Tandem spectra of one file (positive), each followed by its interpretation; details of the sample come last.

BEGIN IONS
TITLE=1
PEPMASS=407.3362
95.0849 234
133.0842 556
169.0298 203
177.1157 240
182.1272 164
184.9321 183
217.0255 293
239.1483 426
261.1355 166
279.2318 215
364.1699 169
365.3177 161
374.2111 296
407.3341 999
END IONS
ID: Tentative composition C22H47O6+. Much of the strong signal is not assigned to this ion. tR 6.7 min.

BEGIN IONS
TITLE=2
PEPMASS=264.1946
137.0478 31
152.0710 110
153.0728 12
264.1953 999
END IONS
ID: Ion C16H26NO2+, likely [M+H]+ of C16H25NO2; structure open. Likely class: Benzene and substituted derivatives. Confidence 0.86. tR 6.7 min.
Peak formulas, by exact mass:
  264.1953: C16H26NO2+ (precursor)
  152.0710: C8H10NO2+
Possible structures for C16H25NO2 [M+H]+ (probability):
  2-ethylhexyl 4-(methylamino)benzoate, CCCCC(CC)COC(=O)c1ccc(NC)cc1 12%
  octyl 4-(methylamino)benzoate, CCCCCCCCOC(=O)c1ccc(NC)cc1 (in silico) 3%
  other 85%

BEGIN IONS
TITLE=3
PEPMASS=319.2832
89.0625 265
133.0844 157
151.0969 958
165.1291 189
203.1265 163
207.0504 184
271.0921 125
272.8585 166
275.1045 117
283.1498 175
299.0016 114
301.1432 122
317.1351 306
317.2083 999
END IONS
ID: Ion C18H39O4+, likely [M+H]+ of C18H38O4; structure open. Much of the strong signal is not assigned to this ion. tR 6.7 min.

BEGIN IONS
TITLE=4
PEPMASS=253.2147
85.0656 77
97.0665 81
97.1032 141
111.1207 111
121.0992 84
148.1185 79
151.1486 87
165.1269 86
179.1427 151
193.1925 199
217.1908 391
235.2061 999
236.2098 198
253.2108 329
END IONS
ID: Composition C16H29O2+; not identified further. This scan alone may not settle the call. Confidence 0.98. tR 6.7 min.
Peak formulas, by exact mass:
  235.2061: C16H27O+ loss of H2O
  179.1427: C12H19O+ loss of C4H10O
  165.1269: C11H17O+ loss of C5H12O
  151.1486: C11H19+
  85.0656: C5H9O+

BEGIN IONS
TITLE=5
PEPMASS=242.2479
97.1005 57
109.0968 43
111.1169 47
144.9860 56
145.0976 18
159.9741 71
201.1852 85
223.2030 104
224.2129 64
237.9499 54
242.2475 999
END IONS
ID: Tentative composition C15H32NO+. This scan alone may not settle the call. tR 6.7 min.

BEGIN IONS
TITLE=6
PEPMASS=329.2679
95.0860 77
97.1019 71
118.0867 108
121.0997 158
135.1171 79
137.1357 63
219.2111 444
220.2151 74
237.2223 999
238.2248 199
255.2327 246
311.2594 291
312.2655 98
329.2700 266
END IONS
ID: Likely the lipid MG 16:1 (C19H36O4, [M+H]+). Confidence 0.77. tR 6.8 min.
Peak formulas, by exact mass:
  329.2700: C19H37O4+ (precursor)
  311.2594: C19H35O3+ loss of H2O
  255.2327: C16H31O2+ loss of C3H6O2
  237.2223: C16H29O+ loss of C3H8O3
  219.2111: C16H27+
  135.1171: C10H15+
  121.0997: C9H13+
  97.1019: C7H13+
  95.0860: C7H11+

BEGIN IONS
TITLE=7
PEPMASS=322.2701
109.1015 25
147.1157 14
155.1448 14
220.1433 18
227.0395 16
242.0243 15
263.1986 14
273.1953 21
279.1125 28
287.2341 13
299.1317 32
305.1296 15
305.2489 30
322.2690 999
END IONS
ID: Composition C18H37NNaO2+; not identified further. Another ion of the same compound would help confirm this. tR 6.8 min.

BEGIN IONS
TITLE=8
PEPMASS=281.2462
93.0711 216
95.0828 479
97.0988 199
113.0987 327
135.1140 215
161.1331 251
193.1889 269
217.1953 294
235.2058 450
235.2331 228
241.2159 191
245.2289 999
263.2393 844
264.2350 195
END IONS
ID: Mass differences fit C2H6O to 235.2058. tR 6.8 min.

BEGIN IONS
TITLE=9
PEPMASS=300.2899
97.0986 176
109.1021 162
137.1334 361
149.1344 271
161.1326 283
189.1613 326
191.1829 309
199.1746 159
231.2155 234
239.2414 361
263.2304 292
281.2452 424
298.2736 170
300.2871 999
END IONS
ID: Tentative composition C18H38NO2+. tR 6.8 min.

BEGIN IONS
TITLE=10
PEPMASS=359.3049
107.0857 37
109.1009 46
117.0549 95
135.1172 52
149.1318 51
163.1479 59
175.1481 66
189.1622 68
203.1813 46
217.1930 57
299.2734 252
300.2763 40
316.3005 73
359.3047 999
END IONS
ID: Ion C23H39N2O+, likely [M+H]+ of C23H38N2O; structure open. Confidence 0.82. tR 6.8 min.
Peak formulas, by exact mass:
  359.3047: C23H39N2O+ (precursor)
  316.3005: C22H38N+ loss of HNCO
  299.2734: C22H35+ loss of CH4N2O
  217.1930: C16H25+
  189.1622: C14H21+
  175.1481: C13H19+
  163.1479: C12H19+
  149.1318: C11H17+
  135.1172: C10H15+
  109.1009: C8H13+
  107.0857: C8H11+

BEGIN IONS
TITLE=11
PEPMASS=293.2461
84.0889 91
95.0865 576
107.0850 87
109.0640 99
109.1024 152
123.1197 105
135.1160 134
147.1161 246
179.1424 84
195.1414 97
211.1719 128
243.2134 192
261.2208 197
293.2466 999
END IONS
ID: Composition C19H33O2+; not identified further. tR 6.8 min.

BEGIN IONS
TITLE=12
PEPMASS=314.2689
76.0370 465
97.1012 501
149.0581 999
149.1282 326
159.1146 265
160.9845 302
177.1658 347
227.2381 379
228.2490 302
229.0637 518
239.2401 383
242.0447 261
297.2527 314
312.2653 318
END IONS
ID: Tentative composition C18H36NO3+. Much of the strong signal is not assigned to this ion. tR 6.8 min.

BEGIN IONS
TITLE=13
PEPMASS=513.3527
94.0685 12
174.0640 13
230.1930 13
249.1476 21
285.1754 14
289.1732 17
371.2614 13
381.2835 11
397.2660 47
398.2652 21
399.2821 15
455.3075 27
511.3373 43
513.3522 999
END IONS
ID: Tentative composition C30H50NaO5+. This scan alone may not settle the call. tR 6.8 min.

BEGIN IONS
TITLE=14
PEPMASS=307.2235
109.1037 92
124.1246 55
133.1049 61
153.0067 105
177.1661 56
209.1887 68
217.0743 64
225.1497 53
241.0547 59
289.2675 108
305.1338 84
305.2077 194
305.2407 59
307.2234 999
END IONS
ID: Tentative composition C19H31O3+. This scan alone may not settle the call. tR 6.9 min.

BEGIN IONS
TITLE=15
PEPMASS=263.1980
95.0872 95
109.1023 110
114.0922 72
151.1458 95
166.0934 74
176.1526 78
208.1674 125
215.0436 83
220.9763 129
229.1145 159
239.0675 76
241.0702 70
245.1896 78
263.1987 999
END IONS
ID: Tentative composition C15H28NaO2+. This scan alone may not settle the call. tR 6.9 min.

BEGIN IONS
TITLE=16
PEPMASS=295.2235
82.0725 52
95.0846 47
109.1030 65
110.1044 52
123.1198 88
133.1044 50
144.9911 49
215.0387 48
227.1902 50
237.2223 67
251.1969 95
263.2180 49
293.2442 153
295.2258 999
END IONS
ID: Tentative composition C18H31O3+. This scan alone may not settle the call. tR 6.9 min.

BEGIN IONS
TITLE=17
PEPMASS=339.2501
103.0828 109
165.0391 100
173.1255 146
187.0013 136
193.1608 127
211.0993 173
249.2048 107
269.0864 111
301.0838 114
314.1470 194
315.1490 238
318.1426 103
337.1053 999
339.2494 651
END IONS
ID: Tentative composition C20H35O4+. This scan alone may not settle the call. Much of the strong signal is not assigned to this ion. tR 6.9 min.

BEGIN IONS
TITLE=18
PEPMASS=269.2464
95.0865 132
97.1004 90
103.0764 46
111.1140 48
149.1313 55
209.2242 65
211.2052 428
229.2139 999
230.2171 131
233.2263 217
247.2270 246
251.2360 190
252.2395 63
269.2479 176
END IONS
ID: Composition C17H33O2+; not identified further. Much of the strong signal is not assigned to this ion. tR 7.0 min.

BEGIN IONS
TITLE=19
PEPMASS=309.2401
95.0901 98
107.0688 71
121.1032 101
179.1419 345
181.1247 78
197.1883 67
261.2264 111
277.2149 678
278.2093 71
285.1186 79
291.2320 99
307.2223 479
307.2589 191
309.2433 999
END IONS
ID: Tentative composition C19H33O3+. tR 7.0 min.

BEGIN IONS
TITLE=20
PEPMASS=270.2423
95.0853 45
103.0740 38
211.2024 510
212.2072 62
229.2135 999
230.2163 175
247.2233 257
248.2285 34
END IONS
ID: Composition C16H32NO2+; not identified further. This scan alone may not settle the call. Much of the strong signal is not assigned to this ion. tR 7.0 min.

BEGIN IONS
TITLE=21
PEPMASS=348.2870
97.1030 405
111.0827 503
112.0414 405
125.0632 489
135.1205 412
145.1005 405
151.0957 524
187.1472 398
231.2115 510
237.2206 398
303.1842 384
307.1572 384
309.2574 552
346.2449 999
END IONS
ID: Tentative composition C22H38NO2+. This scan alone may not settle the call. tR 7.0 min.

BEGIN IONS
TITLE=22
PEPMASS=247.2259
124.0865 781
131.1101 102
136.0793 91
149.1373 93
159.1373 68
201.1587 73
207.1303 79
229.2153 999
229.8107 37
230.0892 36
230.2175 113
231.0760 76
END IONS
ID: Tentative composition C14H31O3+. This scan alone may not settle the call. Confidence 0.87. tR 7.0 min.
Peak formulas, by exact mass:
  229.2153: C14H29O2+ loss of H2O
  159.1373: C9H19O2+ loss of C5H12O

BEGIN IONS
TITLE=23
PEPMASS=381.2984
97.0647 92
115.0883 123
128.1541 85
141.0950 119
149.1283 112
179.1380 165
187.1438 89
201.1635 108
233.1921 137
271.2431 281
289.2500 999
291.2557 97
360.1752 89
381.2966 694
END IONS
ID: Tentative composition C23H41O4+. Confidence 0.78. tR 7.0 min.
Peak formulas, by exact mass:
  381.2966: C23H41O4+ (precursor)
  289.2500: C20H33O+ loss of C3H8O3
  271.2431: C20H31+
  201.1635: C15H21+
  97.0647: C6H9O+
Possible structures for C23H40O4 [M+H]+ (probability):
  CC(CCC1(C)C2=CCCC(C)(C)C2CCC1C)CC(=O)OC(CO)CO 12%
  austrodorin, CC(CCC1(C)C2=CCCC(C)(C)C2CCC1C)CC(=O)OCC(O)CO 5%
  other 83%

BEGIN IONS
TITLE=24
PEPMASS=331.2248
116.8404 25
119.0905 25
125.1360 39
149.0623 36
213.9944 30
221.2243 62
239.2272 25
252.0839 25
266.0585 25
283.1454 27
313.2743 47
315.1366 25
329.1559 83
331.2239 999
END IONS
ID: Tentative composition C19H32NaO3+. Another ion of the same compound would help confirm this. tR 7.0 min.

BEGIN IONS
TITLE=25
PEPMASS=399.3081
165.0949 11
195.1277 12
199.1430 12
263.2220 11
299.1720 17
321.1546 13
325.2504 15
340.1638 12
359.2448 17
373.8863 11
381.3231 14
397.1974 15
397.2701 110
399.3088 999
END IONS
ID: Composition C21H44NaO5+; not identified further. Another ion of the same compound would help confirm this. tR 7.1 min.

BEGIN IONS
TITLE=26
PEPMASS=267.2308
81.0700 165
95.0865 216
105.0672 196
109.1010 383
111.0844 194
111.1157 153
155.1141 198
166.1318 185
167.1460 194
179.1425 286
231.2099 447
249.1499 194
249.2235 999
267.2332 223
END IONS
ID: Composition C17H31O2+; not identified further. tR 7.1 min.

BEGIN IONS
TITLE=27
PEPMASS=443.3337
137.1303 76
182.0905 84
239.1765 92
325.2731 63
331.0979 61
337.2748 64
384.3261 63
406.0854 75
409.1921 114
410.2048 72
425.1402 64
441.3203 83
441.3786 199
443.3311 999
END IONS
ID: Composition C23H48NaO6+; not identified further. Another ion of the same compound would help confirm this. tR 7.1 min.

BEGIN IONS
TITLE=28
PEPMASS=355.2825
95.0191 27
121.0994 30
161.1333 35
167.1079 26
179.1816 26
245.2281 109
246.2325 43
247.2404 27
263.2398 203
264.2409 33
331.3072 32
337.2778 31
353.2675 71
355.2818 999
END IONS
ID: Tentative composition C21H39O4+. tR 7.1 min.

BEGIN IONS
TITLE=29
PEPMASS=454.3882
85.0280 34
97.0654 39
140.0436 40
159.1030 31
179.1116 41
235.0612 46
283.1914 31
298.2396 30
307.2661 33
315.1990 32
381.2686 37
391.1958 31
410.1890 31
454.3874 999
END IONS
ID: Tentative composition C27H52NO4+. This scan alone may not settle the call. tR 7.1 min.

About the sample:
Source: Homo sapiens
Mass spectrometer: maXis
Preparation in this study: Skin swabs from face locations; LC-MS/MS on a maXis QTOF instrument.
Sample metadata: material: facial skin swab; time: day 14, 88 hours after use; treatment: Colgate facial cleanser
Project: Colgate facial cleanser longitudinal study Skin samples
Tags: Facial cleanser, skin, temporal
